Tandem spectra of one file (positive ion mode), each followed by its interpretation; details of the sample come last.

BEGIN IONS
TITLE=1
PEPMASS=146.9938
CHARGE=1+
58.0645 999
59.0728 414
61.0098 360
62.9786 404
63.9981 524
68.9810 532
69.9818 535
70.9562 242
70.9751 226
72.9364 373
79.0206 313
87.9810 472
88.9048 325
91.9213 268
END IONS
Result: Reads as inorganic or metal-containing ion. A better scan would help confirm this. (p = 0.78). RT = 0.6 min

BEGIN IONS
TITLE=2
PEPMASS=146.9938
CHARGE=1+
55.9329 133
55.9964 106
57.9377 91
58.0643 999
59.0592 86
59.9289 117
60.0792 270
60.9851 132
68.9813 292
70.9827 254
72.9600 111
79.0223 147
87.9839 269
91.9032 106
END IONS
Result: Reads as inorganic or metal-containing ion. A better scan would help confirm this. (p = 0.78). RT = 0.6 min

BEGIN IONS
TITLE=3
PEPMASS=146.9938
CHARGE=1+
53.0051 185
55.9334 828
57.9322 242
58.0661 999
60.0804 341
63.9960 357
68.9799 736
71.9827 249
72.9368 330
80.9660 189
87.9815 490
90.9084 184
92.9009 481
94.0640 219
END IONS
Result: Reads as inorganic or metal-containing ion. (p = 0.80). RT = 0.6 min

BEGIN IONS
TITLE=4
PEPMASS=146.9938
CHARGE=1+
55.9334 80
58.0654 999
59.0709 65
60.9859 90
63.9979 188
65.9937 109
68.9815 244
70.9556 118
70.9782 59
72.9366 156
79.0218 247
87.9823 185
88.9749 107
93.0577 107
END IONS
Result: Reads as inorganic or metal-containing ion. A better scan would help confirm this. (p = 0.78). RT = 0.6 min

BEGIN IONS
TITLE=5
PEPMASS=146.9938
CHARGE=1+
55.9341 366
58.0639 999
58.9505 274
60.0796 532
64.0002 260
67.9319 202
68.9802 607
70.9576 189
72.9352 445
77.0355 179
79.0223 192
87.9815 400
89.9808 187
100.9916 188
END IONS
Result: Reads as inorganic or metal-containing ion. A better scan would help confirm this. (p = 0.78). RT = 0.6 min

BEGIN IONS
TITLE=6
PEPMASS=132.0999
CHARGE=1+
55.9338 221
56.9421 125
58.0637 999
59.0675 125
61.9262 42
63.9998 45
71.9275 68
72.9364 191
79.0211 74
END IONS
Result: Ion C6H14NO2+, likely [M+H]+ of C6H13NO2; structure open. (p = 0.72). RT = 0.6 min

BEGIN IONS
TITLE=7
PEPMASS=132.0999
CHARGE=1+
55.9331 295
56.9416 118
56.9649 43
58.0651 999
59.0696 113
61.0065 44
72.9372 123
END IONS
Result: Ion C6H14NO2+, likely [M+H]+ of C6H13NO2; structure open. Class: Carboxylic acids and derivatives. (p = 0.73). RT = 0.6 min

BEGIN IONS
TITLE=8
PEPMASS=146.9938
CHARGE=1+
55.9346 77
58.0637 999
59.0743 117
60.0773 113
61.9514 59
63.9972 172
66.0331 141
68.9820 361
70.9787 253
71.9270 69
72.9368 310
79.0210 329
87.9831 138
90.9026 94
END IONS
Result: Reads as inorganic or metal-containing ion. A better scan would help confirm this. (p = 0.78). RT = 0.6 min

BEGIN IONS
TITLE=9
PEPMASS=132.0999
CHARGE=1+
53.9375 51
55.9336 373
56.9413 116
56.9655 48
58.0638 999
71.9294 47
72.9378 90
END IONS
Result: Ion C6H14NO2+, likely [M+H]+ of C6H13NO2; structure open. (p = 0.72). RT = 0.6 min

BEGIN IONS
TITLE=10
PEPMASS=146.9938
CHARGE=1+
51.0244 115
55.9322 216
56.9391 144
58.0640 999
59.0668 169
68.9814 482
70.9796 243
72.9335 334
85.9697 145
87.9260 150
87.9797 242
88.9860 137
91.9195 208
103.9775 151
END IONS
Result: Reads as inorganic or metal-containing ion. A better scan would help confirm this. (p = 0.78). RT = 0.6 min

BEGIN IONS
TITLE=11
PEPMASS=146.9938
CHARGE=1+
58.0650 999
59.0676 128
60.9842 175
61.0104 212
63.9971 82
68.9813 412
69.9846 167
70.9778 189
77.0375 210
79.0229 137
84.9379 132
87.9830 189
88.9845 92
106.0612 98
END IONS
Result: Reads as inorganic or metal-containing ion. A better scan would help confirm this. (p = 0.77). RT = 0.6 min

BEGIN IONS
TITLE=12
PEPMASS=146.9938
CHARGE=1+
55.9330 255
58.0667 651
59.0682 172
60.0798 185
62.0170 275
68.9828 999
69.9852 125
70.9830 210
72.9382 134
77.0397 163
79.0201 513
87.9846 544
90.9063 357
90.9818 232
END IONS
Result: Reads as inorganic or metal-containing ion. A better scan would help confirm this. (p = 0.64). RT = 0.6 min

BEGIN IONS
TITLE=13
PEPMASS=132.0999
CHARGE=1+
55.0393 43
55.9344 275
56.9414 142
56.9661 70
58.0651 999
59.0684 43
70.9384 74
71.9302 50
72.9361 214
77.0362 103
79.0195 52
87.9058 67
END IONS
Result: Ion C6H14NO2+, likely [M+H]+ of C6H13NO2; structure open. (p = 0.87). RT = 0.6 min

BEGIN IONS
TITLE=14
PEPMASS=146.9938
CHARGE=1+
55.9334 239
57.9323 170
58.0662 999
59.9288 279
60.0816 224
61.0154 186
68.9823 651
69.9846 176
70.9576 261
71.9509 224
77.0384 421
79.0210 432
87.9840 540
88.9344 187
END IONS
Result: Reads as inorganic or metal-containing ion. A better scan would help confirm this. (p = 0.74). RT = 0.6 min

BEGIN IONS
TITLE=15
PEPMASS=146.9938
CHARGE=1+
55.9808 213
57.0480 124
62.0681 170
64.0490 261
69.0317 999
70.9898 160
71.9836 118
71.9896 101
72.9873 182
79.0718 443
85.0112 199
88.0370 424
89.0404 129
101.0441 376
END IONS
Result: Reads as inorganic or metal-containing ion. A better scan would help confirm this. (p = 0.58). RT = 0.7 min

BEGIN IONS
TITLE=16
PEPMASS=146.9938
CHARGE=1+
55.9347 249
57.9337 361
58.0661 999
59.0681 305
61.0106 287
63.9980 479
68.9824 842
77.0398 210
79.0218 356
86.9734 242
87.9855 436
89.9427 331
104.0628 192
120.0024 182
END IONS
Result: Reads as inorganic or metal-containing ion. A better scan would help confirm this. (p = 0.72). RT = 0.7 min

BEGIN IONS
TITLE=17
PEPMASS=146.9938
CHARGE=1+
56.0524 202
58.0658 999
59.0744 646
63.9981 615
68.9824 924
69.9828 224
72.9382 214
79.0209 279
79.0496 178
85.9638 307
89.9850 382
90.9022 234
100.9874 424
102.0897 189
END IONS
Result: Reads as inorganic or metal-containing ion. A better scan would help confirm this. (p = 0.69). RT = 0.7 min

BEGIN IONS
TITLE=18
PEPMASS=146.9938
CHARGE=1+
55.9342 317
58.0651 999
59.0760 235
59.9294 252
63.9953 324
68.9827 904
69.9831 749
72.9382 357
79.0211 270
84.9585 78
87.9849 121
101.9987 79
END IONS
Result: Reads as inorganic or metal-containing ion. A better scan would help confirm this. (p = 0.73). RT = 0.7 min

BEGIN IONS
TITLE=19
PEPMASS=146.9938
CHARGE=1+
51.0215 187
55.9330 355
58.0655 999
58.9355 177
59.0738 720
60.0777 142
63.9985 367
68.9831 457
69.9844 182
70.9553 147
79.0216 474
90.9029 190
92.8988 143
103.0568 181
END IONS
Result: Reads as inorganic or metal-containing ion. A better scan would help confirm this. (p = 0.65). RT = 0.7 min

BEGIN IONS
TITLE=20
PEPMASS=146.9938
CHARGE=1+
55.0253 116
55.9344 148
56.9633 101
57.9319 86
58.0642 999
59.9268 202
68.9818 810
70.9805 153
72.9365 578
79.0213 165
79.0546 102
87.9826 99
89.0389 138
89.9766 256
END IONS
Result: Reads as inorganic or metal-containing ion. A better scan would help confirm this. (p = 0.65). RT = 0.7 min

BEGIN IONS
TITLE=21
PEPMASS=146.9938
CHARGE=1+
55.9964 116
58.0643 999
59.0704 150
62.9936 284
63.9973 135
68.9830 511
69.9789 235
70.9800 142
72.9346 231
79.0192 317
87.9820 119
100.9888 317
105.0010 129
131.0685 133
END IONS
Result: Reads as inorganic or metal-containing ion. A better scan would help confirm this. (p = 0.65). RT = 0.7 min

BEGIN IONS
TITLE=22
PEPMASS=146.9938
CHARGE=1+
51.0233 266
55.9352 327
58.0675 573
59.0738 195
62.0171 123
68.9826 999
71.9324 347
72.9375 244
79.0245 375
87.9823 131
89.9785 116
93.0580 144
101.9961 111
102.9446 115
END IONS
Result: Reads as inorganic or metal-containing ion. (p = 0.80). RT = 0.7 min

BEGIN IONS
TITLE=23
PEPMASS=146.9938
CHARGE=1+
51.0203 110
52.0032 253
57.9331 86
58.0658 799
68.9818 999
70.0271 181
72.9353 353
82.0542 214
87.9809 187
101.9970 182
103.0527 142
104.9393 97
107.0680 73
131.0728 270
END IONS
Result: Reads as inorganic or metal-containing ion. A better scan would help confirm this. (p = 0.78). RT = 0.7 min

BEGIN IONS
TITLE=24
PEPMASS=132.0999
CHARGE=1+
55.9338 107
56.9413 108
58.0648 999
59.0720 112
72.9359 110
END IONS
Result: Ion C6H14NO2+, likely [M+H]+ of C6H13NO2; structure open. (p = 0.72). RT = 0.7 min

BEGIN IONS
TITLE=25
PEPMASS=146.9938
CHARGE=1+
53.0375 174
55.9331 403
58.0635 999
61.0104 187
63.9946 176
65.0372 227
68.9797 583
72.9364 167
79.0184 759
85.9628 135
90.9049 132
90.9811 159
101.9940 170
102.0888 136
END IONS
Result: Reads as inorganic or metal-containing ion. A better scan would help confirm this. (p = 0.78). RT = 0.7 min

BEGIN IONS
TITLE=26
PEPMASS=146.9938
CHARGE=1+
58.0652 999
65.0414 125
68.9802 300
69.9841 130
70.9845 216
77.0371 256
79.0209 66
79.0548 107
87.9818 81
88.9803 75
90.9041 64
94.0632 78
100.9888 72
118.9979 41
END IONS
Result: Reads as inorganic or metal-containing ion. A better scan would help confirm this. (p = 0.78). RT = 0.8 min

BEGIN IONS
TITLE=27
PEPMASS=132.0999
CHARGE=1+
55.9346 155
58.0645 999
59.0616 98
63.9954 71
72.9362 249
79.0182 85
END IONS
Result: Ion C6H14NO2+, likely [M+H]+ of C6H13NO2; structure open. (p = 0.87). RT = 0.8 min

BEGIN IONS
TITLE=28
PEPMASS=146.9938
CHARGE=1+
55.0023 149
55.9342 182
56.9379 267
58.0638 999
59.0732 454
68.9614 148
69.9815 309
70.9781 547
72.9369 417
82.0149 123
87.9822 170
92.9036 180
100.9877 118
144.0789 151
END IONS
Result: Reads as inorganic or metal-containing ion. A better scan would help confirm this. (p = 0.59). RT = 0.8 min

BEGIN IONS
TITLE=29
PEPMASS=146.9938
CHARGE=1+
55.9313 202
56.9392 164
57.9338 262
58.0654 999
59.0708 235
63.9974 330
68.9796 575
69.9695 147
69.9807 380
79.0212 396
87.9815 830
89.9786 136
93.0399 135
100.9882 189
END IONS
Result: Reads as inorganic or metal-containing ion. A better scan would help confirm this. (p = 0.51). RT = 0.8 min

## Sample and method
Species named by the depositors: Marine sponges, algae and tunicates
Study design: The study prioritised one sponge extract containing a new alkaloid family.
Extract: n-BuOH partition of EtOH extract
Method: UPLC-QTOF MS/MS, Agilent 6545
Material: marine sponge n-BuOH extract
Study: Marine Specimens Lab
Repository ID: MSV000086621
